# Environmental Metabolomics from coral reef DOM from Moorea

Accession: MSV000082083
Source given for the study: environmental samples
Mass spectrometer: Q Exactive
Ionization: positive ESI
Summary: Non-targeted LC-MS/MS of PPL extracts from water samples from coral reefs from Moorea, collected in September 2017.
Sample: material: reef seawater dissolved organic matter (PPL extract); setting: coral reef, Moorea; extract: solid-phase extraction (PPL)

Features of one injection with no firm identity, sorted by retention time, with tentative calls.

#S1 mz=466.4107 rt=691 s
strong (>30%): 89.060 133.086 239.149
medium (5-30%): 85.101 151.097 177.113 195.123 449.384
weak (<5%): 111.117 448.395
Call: [M+NH4]+ of C25H52O6; a weak lead is CCCCCCCCCCCCCCCOCCOCCOCCOCCOCCO or something close to it. Estimated probability 0.52.
Ranked candidates for C25H52O6 [M+NH4]+: CCCCCCCCCCCCCCCOCCOCCOCCOCCOCCO: 52%; none of these: 48%
Annotated peaks: 85.101 C6H13+; 111.117 C8H15+; 151.097 C6H15O4+; 195.123 C8H19O5+; 239.149 C10H23O6+; 449.384 C25H53O6+

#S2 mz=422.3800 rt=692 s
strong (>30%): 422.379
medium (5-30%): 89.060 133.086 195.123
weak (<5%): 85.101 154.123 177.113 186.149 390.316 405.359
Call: Small ions: 154.123 C9H16NO+, 133.086 C6H13O3+, 89.060 C4H9O2+, 85.101 C6H13+. Commonly read as 133.086 (polyethylene glycol unit), 89.060 (polyethylene glycol unit), though other structures fit.

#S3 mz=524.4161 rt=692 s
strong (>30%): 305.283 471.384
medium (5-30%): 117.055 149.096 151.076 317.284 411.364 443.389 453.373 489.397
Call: Ion formula C27H58NO8+; adduct and structure open. A better scan would help confirm this. Much of the strong signal is not assigned to this ion.

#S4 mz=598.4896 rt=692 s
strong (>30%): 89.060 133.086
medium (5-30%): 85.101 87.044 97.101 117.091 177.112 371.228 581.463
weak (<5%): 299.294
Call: [M+NH4]+ of C31H64O9; a weak lead is CCCCCCCCCCCCCCCOCCOCCOCCOCCOCCOCCOCCOCCO or something close to it. Estimated probability 0.68.
Ranked candidates for C31H64O9 [M+NH4]+: CCCCCCCCCCCCCCCOCCOCCOCCOCCOCCOCCOCCOCCO: 68%; none of these: 32%
Annotated peaks: 85.101 C6H13+; 87.044 C4H7O2+; 97.101 C7H13+; 117.091 C6H13O2+; 299.294 C19H39O2+; 371.228 C16H35O9+; 581.463 C31H65O9+

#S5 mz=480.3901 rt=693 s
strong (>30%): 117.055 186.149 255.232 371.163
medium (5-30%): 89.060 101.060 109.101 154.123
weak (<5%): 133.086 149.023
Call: Best ion formula, uncertain: C25H54NO7+. Estimated probability 0.53.
Annotated peaks: 101.060 C5H9O2+; 109.101 C8H13+; 117.055 C5H9O3+; 154.123 C9H16NO+; 186.149 C10H20NO2+; 255.232 C16H31O2+

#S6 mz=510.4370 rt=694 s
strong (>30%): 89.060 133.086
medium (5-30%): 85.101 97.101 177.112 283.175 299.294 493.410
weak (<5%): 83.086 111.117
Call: [M+NH4]+ of C27H56O7; a weak lead is CCCCCCCCCCCCCCCOCCOCCOCCOCCOCCOCCO or something close to it. Estimated probability 0.51.
Ranked candidates for C27H56O7 [M+NH4]+: CCCCCCCCCCCCCCCOCCOCCOCCOCCOCCOCCO: 51%; none of these: 49%
Annotated peaks: 83.086 C6H11+; 85.101 C6H13+; 97.101 C7H13+; 283.175 C12H27O7+; 493.410 C27H57O7+

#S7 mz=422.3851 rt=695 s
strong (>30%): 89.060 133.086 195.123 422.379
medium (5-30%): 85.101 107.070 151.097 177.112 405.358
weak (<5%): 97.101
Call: Neutral losses: NH3 to 405.358. Small ions: 151.097 C6H15O4+, 133.086 C6H13O3+, 107.070 C4H11O3+, 89.060 C4H9O2+, 85.101 C6H13+. Commonly read as 133.086 (polyethylene glycol unit), 89.060 (polyethylene glycol unit), though other structures fit.

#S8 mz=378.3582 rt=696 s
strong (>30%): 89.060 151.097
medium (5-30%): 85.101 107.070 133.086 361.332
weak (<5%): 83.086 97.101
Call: [M+NH4]+ of C21H44O4; a weak lead is 2-[2-(2-pentadecoxyethoxy)ethoxy]ethanol, CCCCCCCCCCCCCCCOCCOCCOCCO or something close to it. Estimated probability 0.66.
Ranked candidates for C21H44O4 [M+NH4]+: 2-[2-(2-pentadecoxyethoxy)ethoxy]ethanol, CCCCCCCCCCCCCCCOCCOCCOCCO: 66%; none of these: 34%
Annotated peaks: 85.101 C6H13+; 107.070 C4H11O3+; 151.097 C6H15O4+; 361.332 C21H45O4+
